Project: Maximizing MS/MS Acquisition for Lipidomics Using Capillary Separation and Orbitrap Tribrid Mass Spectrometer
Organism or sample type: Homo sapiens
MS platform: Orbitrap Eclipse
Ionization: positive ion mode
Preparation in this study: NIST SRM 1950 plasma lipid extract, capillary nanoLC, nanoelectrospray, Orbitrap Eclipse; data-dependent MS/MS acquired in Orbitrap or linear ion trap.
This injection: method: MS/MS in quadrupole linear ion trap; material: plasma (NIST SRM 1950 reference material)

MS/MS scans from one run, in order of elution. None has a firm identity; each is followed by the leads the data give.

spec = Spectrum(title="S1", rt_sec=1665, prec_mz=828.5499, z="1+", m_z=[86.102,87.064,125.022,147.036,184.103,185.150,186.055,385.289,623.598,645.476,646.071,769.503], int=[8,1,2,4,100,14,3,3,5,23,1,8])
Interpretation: Best ion formula, uncertain: C48H79NO8P+. A better scan would help confirm this. Some main peaks are unassigned, so the spectrum may be mixed.

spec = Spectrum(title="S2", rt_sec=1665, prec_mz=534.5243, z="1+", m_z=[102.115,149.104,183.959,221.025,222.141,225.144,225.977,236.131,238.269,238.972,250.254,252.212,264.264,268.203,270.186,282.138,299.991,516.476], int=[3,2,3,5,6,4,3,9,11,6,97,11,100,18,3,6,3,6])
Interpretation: Best ion formula, uncertain: C35H68NO2+. Some main peaks are unassigned, so the spectrum may be mixed.

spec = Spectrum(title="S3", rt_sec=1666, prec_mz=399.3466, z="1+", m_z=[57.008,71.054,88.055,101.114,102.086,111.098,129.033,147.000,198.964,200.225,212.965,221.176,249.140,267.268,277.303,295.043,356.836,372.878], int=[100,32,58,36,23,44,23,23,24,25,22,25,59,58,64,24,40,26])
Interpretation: Best ion formula, uncertain: C24H47O4+. Some main peaks are unassigned, so the spectrum may be mixed.

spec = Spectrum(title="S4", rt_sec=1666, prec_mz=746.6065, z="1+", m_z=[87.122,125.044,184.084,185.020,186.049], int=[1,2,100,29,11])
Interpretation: Best ion formula, uncertain: C42H85NO7P+. A better scan would help confirm this. Some main peaks are unassigned, so the spectrum may be mixed.

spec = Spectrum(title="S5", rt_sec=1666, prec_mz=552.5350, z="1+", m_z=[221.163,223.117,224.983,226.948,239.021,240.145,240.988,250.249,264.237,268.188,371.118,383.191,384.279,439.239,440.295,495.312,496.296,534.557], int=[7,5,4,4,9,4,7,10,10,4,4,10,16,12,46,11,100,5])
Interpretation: Best ion formula, uncertain: C35H70NO3+. Some main peaks are unassigned, so the spectrum may be mixed.

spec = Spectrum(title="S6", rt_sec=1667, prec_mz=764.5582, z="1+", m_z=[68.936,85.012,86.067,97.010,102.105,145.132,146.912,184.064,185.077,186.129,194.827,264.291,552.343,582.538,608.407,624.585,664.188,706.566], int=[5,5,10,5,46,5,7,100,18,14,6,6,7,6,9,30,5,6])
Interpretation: A weak lead: PC 36:4, C44H80NO8P, [M+H-H2O]+.

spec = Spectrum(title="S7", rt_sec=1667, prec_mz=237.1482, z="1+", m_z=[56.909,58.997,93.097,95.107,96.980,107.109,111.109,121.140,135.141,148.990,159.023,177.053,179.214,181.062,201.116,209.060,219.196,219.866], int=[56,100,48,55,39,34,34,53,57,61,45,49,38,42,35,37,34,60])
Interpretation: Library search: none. Formula: undetermined.

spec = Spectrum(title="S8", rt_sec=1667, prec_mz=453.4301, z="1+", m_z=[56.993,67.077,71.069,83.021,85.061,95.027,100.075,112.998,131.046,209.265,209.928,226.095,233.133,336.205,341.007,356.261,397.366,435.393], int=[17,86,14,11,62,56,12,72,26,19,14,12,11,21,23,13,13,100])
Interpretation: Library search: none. Formula: undetermined. Neutral losses: C4H8 to 397.366.
